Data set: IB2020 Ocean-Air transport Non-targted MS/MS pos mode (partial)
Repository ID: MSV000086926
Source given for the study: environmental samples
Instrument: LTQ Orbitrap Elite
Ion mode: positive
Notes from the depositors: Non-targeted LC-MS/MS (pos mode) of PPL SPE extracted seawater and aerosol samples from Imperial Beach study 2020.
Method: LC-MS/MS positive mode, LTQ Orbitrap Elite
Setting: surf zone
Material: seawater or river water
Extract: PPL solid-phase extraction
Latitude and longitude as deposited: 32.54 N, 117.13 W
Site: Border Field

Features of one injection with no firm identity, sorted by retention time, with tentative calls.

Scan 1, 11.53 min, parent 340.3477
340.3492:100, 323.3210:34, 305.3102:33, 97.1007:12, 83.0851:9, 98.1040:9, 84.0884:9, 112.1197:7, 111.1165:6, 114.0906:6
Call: Losses from the precursor: NH3 to 323.3210, H2O + NH3 to 305.3102. By mass alone: 114.0906 C6H12NO+, 111.1165 C8H15+, 97.1007 C7H13+, 83.0851 C6H11+.

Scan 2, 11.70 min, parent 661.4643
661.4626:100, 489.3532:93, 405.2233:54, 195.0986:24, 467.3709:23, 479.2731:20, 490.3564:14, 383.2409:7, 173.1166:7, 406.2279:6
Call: Tentative composition C37H66NaO8+.
Peak formulas, by exact mass: 661.4626: C37H66NaO8+ precursor; 489.3532: C28H50NaO5+ (C9H16O3 lost); 467.3709: C28H51O5+ (C9H15NaO3 lost); 405.2233: C21H34NaO6+; 383.2409: C21H35O6+; 195.0986: C9H16NaO3+; 173.1166: C9H17O3+

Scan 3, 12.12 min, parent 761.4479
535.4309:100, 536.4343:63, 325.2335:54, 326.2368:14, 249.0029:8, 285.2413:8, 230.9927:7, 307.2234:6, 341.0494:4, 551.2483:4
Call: Tentatively the lipid SQDG 28:0 (C37H70O12S, [M+Na]+).
Peak formulas, by exact mass: 535.4309: C31H60NaO5+; 325.2335: C17H34NaO4+; 307.2234: C17H32NaO3+; 285.2413: C17H33O3+; 230.9927: C6H8NaO6S+

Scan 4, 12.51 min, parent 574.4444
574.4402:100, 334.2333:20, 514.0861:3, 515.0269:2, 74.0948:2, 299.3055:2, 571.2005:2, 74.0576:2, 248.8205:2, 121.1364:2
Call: C33H61NNaO5+; most likely C33H61NO5 as [M+Na]+. No structure assigned. Likely class: Carboxylic acids and derivatives. This scan alone may not settle the call.
Ranked candidates for C33H61NO5 [M+Na]+: CC(C)CCCCCCCC=CCCC(=O)OC(CCCCCCCCCCC(C)C)CC(=O)NCC(=O)O 0.21; 2-[8-[(Z)-pentadec-9-enoyl]oxyhexadecanoylamino]acetic acid, CCCCCC=CCCCCCCCC(=O)OC(CCCCCCCC)CCCCCCC(=O)NCC(=O)O 0.12; something else 0.67
Peak formulas, by exact mass: 574.4402: C33H61NNaO5+ precursor; 334.2333: C18H33NNaO3+

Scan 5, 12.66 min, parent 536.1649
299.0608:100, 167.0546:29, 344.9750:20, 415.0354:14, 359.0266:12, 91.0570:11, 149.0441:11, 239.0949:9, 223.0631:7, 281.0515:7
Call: Likely siloxane background ion.

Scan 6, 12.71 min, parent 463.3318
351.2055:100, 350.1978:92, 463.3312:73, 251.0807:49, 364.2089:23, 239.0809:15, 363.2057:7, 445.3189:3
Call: [M+H]+ of C30H42N2O2; a weak lead is 1,4-bis(octylamino)anthracene-9,10-dione, CCCCCCCCNc1ccc(NCCCCCCCC)c2c1C(=O)c1ccccc1C2=O or something close to it.
Ranked candidates for C30H42N2O2 [M+H]+: 1,4-bis(octylamino)anthracene-9,10-dione, CCCCCCCCNc1ccc(NCCCCCCCC)c2c1C(=O)c1ccccc1C2=O 0.26; 1,4-bis(2-ethylhexylamino)anthracene-9,10-dione, CCCCC(CC)CNc1ccc(NCC(CC)CCCC)c2c1C(=O)c1ccccc1C2=O 0.26; something else 0.48
Peak formulas, by exact mass: 463.3312: C30H43N2O2+ precursor; 363.2057: C23H27N2O2+ (C7H16 lost); 351.2055: C22H27N2O2+ (C8H16 lost); 350.1978: C22H26N2O2+•; 251.0807: C15H11N2O2+; 239.0809: C14H11N2O2+

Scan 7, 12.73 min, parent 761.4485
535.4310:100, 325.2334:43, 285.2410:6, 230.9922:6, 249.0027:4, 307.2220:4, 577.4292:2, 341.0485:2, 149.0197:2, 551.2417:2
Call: Tentatively the lipid SQDG 28:0 (C37H70O12S, [M+Na]+).
Peak formulas, by exact mass: 535.4310: C31H60NaO5+; 325.2334: C17H34NaO4+; 285.2410: C17H33O3+

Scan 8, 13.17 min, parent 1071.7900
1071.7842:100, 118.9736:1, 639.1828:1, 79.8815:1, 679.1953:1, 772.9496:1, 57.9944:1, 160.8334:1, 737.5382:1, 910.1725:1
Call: Tentative composition C58H112NaO15+. Another ion of the same compound would help confirm this.

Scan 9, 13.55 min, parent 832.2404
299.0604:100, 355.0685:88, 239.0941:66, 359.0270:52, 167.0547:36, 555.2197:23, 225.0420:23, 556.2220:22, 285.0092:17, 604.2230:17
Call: Likely siloxane background ion.

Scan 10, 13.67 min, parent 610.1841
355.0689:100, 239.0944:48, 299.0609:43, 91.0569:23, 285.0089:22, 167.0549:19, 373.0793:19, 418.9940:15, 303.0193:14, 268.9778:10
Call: Likely siloxane background ion.

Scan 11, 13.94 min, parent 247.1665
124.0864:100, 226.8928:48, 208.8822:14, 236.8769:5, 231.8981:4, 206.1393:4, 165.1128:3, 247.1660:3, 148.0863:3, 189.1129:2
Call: Likely inorganic or metal-containing ion. This scan alone may not settle the call.

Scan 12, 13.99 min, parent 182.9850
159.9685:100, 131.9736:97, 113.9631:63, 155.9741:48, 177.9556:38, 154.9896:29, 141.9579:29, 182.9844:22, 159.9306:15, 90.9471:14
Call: Likely inorganic or metal-containing ion.

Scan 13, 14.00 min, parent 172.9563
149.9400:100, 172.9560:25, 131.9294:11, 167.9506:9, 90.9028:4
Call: Likely inorganic or metal-containing ion.

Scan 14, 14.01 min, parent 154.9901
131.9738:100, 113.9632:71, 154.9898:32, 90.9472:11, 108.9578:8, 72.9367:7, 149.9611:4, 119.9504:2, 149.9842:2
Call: Likely inorganic or metal-containing ion.

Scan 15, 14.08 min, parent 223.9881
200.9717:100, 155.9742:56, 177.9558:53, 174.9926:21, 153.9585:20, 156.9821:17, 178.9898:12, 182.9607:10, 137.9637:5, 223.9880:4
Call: Likely inorganic or metal-containing ion.
